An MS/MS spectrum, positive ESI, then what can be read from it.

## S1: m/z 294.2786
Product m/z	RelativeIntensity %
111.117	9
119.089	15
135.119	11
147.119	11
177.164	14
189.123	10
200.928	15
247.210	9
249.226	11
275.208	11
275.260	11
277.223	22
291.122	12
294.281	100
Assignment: Best ion formula, uncertain: C19H36NO+. A better scan would help confirm this. It comes off at 5.1 min.

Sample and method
Species: Homo sapiens
Mass spectrometer: maXis
Preparation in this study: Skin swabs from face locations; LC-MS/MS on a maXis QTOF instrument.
Material: facial skin swab
Time: day 14, 4 hours after use
Treatment: Colgate facial cleanser
Data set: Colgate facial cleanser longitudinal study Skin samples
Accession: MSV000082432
